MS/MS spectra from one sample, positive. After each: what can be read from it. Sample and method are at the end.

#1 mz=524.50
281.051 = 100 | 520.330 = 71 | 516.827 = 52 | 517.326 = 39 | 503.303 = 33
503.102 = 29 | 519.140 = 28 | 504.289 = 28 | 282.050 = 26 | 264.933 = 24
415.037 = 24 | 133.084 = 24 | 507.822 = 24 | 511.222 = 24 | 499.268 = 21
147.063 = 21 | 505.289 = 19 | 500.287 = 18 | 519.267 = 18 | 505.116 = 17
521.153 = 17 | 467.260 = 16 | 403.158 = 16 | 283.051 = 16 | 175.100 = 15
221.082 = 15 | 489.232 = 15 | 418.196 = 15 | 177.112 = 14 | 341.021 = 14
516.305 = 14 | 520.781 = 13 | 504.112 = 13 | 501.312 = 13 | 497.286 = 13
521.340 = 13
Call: Reads as siloxane background ion. A better scan would help confirm this. Confidence 0.93. Eluted at 8.6 min.

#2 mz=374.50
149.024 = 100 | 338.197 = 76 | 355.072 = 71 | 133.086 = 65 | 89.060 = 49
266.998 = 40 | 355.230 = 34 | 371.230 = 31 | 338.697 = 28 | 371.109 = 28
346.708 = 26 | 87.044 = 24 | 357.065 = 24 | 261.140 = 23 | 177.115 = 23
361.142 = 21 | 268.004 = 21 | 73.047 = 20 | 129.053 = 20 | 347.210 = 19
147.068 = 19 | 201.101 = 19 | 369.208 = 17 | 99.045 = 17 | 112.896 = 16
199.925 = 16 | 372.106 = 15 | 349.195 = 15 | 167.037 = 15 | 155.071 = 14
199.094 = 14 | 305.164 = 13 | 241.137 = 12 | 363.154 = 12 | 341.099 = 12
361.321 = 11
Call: Reads as siloxane background ion. A better scan would help confirm this. Confidence 0.93. Eluted at 8.6 min.

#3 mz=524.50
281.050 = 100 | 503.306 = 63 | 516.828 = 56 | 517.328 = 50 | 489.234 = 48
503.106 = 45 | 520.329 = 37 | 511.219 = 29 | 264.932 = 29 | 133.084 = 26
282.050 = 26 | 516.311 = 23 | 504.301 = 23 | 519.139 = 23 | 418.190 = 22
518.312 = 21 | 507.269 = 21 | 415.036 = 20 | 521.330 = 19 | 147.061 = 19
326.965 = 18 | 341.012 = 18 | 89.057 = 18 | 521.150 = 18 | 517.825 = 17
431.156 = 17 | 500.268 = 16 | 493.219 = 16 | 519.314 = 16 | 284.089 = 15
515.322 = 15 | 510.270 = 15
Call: Reads as siloxane background ion. A better scan would help confirm this. Confidence 0.93. Eluted at 8.6 min.

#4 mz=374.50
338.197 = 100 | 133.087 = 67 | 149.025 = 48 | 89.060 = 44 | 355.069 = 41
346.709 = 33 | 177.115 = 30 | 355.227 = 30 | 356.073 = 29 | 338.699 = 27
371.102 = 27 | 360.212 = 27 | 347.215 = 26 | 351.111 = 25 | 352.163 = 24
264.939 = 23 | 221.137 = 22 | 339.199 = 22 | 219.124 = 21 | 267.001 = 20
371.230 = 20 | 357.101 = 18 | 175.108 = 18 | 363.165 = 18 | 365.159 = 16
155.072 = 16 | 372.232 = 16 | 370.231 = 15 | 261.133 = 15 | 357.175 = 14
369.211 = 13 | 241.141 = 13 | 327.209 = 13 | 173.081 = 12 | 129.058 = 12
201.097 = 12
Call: Reads as siloxane background ion. A better scan would help confirm this. Confidence 0.93. Eluted at 8.6 min.

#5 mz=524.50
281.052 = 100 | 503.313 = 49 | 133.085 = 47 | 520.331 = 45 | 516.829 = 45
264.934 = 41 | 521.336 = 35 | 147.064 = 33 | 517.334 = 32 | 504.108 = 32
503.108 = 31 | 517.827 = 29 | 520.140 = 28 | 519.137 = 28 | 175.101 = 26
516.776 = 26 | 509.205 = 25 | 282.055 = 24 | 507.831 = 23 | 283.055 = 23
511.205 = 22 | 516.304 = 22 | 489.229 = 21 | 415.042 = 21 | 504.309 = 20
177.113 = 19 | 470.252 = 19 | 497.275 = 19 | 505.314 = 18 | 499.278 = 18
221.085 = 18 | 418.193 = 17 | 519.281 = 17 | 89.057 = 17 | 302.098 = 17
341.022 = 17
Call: Reads as siloxane background ion. A better scan would help confirm this. Confidence 0.93. Eluted at 8.6 min.

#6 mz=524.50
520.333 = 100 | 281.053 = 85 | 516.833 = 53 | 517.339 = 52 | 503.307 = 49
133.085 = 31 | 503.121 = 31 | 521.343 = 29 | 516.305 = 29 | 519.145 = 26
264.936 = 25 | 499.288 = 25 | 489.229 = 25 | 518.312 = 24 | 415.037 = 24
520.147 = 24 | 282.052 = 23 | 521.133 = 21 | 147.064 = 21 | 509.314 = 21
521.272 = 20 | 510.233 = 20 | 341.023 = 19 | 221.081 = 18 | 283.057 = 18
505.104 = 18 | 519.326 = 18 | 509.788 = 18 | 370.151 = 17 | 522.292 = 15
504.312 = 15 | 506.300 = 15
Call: Reads as siloxane background ion. A better scan would help confirm this. Confidence 0.93. Eluted at 8.6 min.

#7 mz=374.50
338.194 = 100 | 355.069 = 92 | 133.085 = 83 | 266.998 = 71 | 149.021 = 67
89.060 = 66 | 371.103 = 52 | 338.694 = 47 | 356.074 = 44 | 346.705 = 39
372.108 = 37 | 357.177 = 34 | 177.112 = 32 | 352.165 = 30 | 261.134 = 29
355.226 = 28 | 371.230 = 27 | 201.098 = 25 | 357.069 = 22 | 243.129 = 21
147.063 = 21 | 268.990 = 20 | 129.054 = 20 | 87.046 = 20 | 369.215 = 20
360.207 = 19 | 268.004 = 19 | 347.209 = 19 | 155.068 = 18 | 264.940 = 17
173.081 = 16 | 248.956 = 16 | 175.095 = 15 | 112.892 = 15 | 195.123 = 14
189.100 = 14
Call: Reads as siloxane background ion. A better scan would help confirm this. Confidence 0.93. Eluted at 8.6 min.

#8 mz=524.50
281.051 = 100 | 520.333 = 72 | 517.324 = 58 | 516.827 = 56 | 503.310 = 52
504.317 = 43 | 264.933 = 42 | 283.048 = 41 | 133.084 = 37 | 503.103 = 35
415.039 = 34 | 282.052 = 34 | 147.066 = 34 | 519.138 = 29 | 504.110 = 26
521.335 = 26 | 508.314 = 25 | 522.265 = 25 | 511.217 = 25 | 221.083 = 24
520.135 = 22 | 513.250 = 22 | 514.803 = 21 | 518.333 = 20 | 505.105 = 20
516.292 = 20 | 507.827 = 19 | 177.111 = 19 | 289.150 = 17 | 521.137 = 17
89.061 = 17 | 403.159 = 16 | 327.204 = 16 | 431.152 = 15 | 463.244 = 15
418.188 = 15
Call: Reads as siloxane background ion. A better scan would help confirm this. Confidence 0.93. Eluted at 8.6 min.

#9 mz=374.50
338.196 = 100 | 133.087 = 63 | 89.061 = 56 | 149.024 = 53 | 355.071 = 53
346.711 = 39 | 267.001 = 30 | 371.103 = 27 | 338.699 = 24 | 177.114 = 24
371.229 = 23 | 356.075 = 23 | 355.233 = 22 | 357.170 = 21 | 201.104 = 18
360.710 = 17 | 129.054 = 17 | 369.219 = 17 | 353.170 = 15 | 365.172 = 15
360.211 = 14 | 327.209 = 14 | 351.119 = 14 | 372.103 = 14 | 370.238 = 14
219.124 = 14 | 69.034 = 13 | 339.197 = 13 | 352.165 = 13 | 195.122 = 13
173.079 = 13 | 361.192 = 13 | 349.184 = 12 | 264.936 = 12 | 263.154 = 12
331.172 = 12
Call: Reads as siloxane background ion. A better scan would help confirm this. Confidence 0.93. Eluted at 8.6 min.

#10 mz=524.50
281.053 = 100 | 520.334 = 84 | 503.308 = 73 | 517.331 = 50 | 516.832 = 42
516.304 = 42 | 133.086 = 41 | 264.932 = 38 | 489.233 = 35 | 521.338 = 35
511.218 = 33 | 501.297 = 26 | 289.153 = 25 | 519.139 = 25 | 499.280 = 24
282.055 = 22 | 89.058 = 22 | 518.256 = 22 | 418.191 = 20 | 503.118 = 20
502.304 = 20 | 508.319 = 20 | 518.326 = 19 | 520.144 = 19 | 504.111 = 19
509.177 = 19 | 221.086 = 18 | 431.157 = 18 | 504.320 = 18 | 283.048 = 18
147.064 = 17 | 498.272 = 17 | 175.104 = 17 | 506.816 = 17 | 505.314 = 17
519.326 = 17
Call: Reads as siloxane background ion. A better scan would help confirm this. Confidence 0.93. Eluted at 8.6 min.

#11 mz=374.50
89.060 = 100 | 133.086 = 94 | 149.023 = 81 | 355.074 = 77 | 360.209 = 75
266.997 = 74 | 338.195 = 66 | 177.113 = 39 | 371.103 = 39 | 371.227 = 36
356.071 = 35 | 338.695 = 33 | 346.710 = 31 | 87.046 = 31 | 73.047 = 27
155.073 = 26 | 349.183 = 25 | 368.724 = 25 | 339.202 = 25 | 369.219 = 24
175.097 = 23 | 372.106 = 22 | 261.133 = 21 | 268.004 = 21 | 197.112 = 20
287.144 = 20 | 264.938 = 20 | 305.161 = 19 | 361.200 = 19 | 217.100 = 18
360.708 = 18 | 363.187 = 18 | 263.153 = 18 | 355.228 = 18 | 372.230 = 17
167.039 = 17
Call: Reads as siloxane background ion. A better scan would help confirm this. Confidence 0.93. Eluted at 8.6 min.

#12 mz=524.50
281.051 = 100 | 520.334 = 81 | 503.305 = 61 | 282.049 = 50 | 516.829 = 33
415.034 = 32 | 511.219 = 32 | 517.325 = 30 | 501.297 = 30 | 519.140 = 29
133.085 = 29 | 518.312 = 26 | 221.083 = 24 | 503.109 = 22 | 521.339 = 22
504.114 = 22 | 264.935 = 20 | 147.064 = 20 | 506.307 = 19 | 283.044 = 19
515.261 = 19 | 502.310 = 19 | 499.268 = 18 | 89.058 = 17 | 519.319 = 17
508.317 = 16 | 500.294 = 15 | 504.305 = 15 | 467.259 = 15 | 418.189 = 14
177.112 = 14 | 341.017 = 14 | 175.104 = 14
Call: Reads as siloxane background ion. A better scan would help confirm this. Confidence 0.93. Eluted at 8.6 min.

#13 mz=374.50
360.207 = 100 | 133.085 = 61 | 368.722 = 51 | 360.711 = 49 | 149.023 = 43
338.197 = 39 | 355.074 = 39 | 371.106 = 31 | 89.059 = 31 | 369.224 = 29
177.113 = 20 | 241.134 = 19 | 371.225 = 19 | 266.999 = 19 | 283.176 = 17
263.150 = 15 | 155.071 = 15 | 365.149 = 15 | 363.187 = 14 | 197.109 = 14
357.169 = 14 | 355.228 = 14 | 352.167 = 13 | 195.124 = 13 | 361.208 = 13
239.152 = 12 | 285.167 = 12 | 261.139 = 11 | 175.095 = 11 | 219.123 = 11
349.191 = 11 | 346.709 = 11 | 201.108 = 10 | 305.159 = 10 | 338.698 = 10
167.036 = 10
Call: Reads as siloxane background ion. A better scan would help confirm this. Confidence 0.93. Eluted at 8.6 min.

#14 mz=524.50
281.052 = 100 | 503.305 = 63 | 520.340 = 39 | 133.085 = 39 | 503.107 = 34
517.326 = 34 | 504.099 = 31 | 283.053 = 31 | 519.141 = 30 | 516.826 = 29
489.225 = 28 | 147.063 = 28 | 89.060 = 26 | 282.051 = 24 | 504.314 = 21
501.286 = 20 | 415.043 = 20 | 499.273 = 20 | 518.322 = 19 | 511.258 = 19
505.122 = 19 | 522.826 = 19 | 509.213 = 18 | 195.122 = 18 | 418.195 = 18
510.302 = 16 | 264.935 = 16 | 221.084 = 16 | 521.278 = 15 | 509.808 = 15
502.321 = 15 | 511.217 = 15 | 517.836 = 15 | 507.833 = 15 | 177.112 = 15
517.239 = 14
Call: Reads as siloxane background ion. A better scan would help confirm this. Confidence 0.93. Eluted at 8.6 min.

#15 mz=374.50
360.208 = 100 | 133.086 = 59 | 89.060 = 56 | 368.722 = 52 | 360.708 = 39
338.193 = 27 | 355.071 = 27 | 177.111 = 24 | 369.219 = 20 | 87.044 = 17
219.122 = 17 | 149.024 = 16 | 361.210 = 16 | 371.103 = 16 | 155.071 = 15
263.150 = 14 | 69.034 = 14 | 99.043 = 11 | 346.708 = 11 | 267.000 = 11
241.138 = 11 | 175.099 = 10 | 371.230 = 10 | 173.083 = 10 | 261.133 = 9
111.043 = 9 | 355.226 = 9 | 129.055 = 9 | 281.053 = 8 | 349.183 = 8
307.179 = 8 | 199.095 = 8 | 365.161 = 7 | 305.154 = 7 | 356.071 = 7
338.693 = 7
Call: Reads as siloxane background ion. A better scan would help confirm this. Confidence 0.93. Eluted at 8.7 min.

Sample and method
Source: Homo sapiens
MS platform: TripleTOF 5600+
Material: serum
Clinical group: NASH with hepatocellular carcinoma
Method: SWATH positive mode
Data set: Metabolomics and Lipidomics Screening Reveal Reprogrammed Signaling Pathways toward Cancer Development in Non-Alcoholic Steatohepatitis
Keywords: NASH, HCC, Cancer, Metabolomics
Repository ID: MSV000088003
